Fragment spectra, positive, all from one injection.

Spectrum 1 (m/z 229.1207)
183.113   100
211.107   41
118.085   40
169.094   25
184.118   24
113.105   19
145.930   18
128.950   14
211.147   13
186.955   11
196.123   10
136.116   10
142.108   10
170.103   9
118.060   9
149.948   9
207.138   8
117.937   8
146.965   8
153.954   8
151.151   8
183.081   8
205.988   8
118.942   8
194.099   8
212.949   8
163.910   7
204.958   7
[M+H]+ of C10H16N2O4; a weak lead is Pyroglutamylvaline, CC(C)C(NC(=O)C1CCC(=O)N1)C(=O)O or something close to it. Confidence 0.57. Eluted at 1.2 min.
Candidates for C10H16N2O4 [M+H]+, with the chance of each: Pyroglutamylvaline, CC(C)C(NC(=O)C1CCC(=O)N1)C(=O)O, p=43%; not listed, p=57%
Peak formulas, by exact mass: 118.085 C5H12NO2+; 183.113 C9H15N2O2+ (loss of CH2O2); 211.107 C10H15N2O3+ (loss of H2O)

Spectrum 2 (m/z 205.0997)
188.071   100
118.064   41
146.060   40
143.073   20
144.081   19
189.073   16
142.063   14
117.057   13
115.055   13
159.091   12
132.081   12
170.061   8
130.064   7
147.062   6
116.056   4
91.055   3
Likely Tryptophan, NC(Cc1c[nH]c2ccccc12)C(=O)O (C11H12N2O2, [M+H]+). This scan alone may not settle the call. Confidence 0.71. Eluted at 1.2 min.
Candidates for C11H12N2O2 [M+H]+, with the chance of each: Tryptophan, NC(Cc1c[nH]c2ccccc12)C(=O)O, p=71%; not listed, p=29%
Peak formulas, by exact mass: 115.055 C9H7+ (loss of C2H6N2O2); 118.064 C8H8N+ (*c1c[nH]c2ccccc12); 130.064 C9H8N+ indolylmethyl (quinolinium); 132.081 C9H10N+ (*Cc1c[nH]c2ccccc12); 142.063 C10H8N+ (loss of CH5NO2); 144.081 C10H10N+ (loss of CH3NO2); 146.060 C9H8NO+ (loss of C2H5NO); 159.091 C10H11N2+ tryptophan immonium; 170.061 C11H8NO+ (loss of H2O + NH3); 188.071 C11H10NO2+ (loss of NH3)

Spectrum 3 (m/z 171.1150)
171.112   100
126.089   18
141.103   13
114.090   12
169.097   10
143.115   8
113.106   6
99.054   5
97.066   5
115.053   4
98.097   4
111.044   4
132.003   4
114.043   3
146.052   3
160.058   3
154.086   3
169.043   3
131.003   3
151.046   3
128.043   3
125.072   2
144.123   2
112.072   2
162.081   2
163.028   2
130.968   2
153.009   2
Ion formula C8H15N2O2+; adduct and structure open. This scan alone may not settle the call. Eluted at 1.4 min.

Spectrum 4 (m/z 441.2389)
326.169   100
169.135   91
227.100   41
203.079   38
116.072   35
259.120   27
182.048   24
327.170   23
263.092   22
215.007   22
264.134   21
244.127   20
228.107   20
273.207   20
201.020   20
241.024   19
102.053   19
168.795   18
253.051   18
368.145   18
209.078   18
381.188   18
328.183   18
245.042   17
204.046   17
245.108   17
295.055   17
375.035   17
Likely formula C20H32N4O7 ([M+H]+, ion C20H33N4O7+). This scan alone may not settle the call. Confidence 0.87. Eluted at 1.4 min.
Candidates for C20H32N4O7 [M+H]+, with the chance of each: CC(C)C(NC(=O)C1CCCN1)C(=O)NC(CCC(=O)O)C(=O)N1CCCC1C(=O)O (in silico), p=12%; not listed, p=88%
Peak formulas, by exact mass: 116.072 C5H10NO2+; 169.135 C9H17N2O+; 228.107 C7H18NO7+; 244.127 C10H18N3O4+; 245.042 C8H9N2O7+; 245.108 C5H17N4O7+; 263.092 C14H15O5+; 264.134 C13H18N3O3+; 326.169 C15H24N3O5+; 328.183 C15H26N3O5+; 368.145 C16H22N3O7+ (loss of C4H11N)

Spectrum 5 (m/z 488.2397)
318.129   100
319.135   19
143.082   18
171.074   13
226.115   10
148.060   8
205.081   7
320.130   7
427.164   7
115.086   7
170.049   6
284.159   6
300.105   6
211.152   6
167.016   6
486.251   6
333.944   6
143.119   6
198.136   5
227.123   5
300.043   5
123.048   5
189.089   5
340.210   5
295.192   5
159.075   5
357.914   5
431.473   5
[M+H]+ of C24H33N5O4S; a weak lead is Cc1ncsc1-c1ccc(CNC(=O)C2CC(O)CN2C(=O)C(NC(=O)CN)C(C)(C)C)cc1 or something close to it. This scan alone may not settle the call. Confidence 0.63. Eluted at 1.6 min.
Candidates for C24H33N5O4S [M+H]+, with the chance of each: Cc1ncsc1-c1ccc(CNC(=O)C2CC(O)CN2C(=O)C(NC(=O)CN)C(C)(C)C)cc1, p=63%; not listed, p=37%
Peak formulas, by exact mass: 115.086 C5H11N2O+; 123.048 C4H11O2S+; 143.082 C6H11N2O2+; 143.119 C7H15N2O+; 148.060 C5H10NO4+; 159.075 C6H11N2O3+; 167.016 C8H7O2S+; 198.136 C8H16N5O+; 205.081 C11H13N2S+; 227.123 C11H19N2OS+; 284.159 C13H22N3O4+; 300.043 C14H10N3O3S+; 427.164 C23H27N2O4S+ (loss of CH7N3)

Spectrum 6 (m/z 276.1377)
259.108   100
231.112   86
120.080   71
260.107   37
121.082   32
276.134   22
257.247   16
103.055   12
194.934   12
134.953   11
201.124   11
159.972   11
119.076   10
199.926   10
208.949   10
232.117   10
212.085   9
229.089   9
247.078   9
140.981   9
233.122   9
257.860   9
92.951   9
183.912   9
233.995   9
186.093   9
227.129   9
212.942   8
[M+H]+ of C14H17N3O3; a weak lead is Cyclo(S-Phe-S-Gln), NC(=O)CCC1NC(=O)C(Cc2ccccc2)NC1=O or something close to it. This scan alone may not settle the call. Confidence 0.50. Eluted at 1.7 min.
Candidates for C14H17N3O3 [M+H]+, with the chance of each: Cyclo(S-Phe-S-Gln), NC(=O)CCC1NC(=O)C(Cc2ccccc2)NC1=O, p=50%; not listed, p=50%
Peak formulas, by exact mass: 103.055 C8H7+; 120.080 C8H10N+; 186.093 C12H12NO+ (loss of C2H6N2O2); 231.112 C13H15N2O2+ (loss of CH3NO); 259.108 C14H15N2O3+ (loss of NH3); 276.134 C14H18N3O3+ precursor

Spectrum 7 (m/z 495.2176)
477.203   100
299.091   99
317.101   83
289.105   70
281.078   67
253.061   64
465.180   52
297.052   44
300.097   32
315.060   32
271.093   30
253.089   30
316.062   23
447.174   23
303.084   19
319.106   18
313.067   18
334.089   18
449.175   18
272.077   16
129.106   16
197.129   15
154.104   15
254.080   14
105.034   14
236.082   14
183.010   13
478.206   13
Neutral losses: H2O to 477.203, C2H6O to 449.175. Eluted at 2.0 min.

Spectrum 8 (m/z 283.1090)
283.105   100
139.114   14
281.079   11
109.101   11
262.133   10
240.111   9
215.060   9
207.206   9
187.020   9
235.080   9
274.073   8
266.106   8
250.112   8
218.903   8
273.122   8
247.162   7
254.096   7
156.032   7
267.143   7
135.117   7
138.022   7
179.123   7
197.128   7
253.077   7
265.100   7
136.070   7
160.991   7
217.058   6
Best ion formula, uncertain: C14H16N2NaO3+. This ion alone may not settle the call. Eluted at 2.0 min.

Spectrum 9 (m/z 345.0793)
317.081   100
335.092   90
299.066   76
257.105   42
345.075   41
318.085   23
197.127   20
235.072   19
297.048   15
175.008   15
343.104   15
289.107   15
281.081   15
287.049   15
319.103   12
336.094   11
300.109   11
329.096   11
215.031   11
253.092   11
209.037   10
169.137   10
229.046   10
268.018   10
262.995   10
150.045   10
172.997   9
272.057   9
Best ion formula, uncertain: C21H13O5+. This ion alone may not settle the call. Much of the strong signal is not assigned to this ion. Eluted at 2.1 min.

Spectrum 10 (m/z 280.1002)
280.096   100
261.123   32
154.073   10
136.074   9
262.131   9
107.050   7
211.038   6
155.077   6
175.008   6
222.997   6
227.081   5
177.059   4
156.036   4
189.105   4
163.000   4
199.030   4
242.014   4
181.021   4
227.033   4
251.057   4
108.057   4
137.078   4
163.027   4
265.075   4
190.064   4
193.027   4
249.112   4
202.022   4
Not annotated. Eluted at 2.1 min.

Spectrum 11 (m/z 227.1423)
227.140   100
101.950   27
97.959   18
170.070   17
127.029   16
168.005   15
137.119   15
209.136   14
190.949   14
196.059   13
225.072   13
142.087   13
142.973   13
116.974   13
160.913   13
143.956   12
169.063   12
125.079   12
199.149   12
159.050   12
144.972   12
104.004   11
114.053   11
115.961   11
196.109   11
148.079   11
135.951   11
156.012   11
Best ion formula, uncertain: C11H19N2O3+. This scan alone may not settle the call. Much of the strong signal is not assigned to this ion. Eluted at 2.2 min.

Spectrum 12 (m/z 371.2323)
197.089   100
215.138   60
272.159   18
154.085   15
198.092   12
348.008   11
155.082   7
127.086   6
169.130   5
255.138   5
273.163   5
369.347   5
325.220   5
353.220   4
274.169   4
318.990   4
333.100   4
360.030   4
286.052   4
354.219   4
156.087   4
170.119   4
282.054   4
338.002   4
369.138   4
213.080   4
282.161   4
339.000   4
Likely formula C17H30N4O5 ([M+H]+, ion C17H31N4O5+). This scan alone may not settle the call. Confidence 0.74. Eluted at 2.3 min.
Candidates for C17H30N4O5 [M+H]+, with the chance of each: CC(C)C(N)C(=O)NCC(=O)N1CCCC1C(=O)NC(C(=O)O)C(C)C (in silico), p=16%; not listed, p=84%
Peak formulas, by exact mass: 127.086 C6H11N2O+; 154.085 C8H12NO2+; 155.082 C7H11N2O2+; 197.089 C4H13N4O5+; 215.138 C10H19N2O3+; 272.159 C12H22N3O4+ (loss of C5H9NO); 325.220 C16H29N4O3+ (loss of CH2O2); 353.220 C17H29N4O4+ (loss of H2O)

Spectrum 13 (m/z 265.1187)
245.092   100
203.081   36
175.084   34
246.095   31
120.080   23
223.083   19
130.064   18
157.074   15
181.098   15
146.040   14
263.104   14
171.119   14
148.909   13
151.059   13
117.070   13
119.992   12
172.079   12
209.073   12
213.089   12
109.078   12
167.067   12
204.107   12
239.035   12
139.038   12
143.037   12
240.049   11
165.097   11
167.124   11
Ion formula C11H18N2NaO4+; adduct and structure open. This ion alone may not settle the call. Eluted at 2.5 min.

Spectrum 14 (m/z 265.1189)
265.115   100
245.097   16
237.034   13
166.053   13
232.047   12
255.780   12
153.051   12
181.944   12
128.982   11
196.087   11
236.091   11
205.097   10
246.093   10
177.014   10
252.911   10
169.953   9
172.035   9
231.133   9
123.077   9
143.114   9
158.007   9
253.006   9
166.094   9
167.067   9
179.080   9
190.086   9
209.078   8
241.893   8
Best ion formula, uncertain: C11H18N2NaO4+. This ion alone may not settle the call. Eluted at 2.5 min.

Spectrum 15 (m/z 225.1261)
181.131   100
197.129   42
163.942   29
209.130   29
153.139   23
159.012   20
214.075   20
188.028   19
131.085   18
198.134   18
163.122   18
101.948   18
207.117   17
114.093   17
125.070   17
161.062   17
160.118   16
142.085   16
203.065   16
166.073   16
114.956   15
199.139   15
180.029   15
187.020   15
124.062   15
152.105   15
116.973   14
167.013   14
Best ion formula, uncertain: C11H17N2O3+. This ion alone may not settle the call. Much of the strong signal is not assigned to this ion. Eluted at 2.6 min.

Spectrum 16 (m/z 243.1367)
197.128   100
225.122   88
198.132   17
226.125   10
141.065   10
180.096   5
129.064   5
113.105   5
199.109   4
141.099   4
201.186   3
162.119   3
Ion formula C11H19N2O4+; adduct and structure open. This scan alone may not settle the call. Confidence 0.93. Eluted at 2.6 min.
Peak formulas, by exact mass: 129.064 C5H9N2O2+; 141.065 C6H9N2O2+; 197.128 C10H17N2O2+ (loss of CH2O2); 225.122 C11H17N2O3+ (loss of H2O)

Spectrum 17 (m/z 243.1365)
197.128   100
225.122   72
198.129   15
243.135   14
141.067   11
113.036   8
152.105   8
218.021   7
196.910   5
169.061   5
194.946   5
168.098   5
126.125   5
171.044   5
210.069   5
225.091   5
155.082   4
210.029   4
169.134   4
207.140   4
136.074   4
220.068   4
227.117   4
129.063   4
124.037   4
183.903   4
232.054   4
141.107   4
Best ion formula, uncertain: C11H19N2O4+. Confidence 0.89. Eluted at 2.6 min.
Peak formulas, by exact mass: 113.036 C9H5+; 136.074 C8H10NO+; 141.067 C6H9N2O2+; 152.105 C9H14NO+ (loss of C2H5NO3); 155.082 C7H11N2O2+ (loss of C4H8O2); 169.061 C7H9N2O3+ (loss of C4H10O); 169.134 C9H17N2O+ (loss of C2H2O3); 197.128 C10H17N2O2+ (loss of CH2O2); 225.122 C11H17N2O3+ (loss of H2O); 243.135 C11H19N2O4+ precursor

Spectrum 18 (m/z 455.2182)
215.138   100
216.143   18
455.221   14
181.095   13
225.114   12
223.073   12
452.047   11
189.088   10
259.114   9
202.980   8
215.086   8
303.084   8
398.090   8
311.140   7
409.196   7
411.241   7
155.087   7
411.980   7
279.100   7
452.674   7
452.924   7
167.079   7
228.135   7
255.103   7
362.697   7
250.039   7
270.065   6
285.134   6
Best ion formula, uncertain: C20H31N4O8+. This scan alone may not settle the call. Confidence 0.52. Eluted at 2.7 min.
Candidates for C20H30N4O8 [M+H]+, with the chance of each: CC(C)C(NC(=O)C1CCCN1C(=O)C(CCC(=O)O)NC(=O)C1CCC(=O)N1)C(=O)O (in silico), p=10%; not listed, p=90%
Peak formulas, by exact mass: 155.087 C12H11+; 189.088 C7H13N2O4+; 215.138 C10H19N2O3+; 279.100 C18H15O3+; 285.134 C14H21O6+; 303.084 C11H15N2O8+; 311.140 C18H19N2O3+

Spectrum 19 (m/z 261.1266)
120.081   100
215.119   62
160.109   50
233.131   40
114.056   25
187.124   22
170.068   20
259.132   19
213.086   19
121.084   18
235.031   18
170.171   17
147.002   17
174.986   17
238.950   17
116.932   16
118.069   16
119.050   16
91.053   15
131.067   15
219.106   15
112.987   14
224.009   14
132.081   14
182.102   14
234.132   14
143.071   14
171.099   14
Best ion formula, uncertain: C14H17N2O3+. This scan alone may not settle the call. Eluted at 2.9 min.

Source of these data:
Source: Streptococcus vestibularis
Acquired on: maXis
Sample: material: biofilm extract
Data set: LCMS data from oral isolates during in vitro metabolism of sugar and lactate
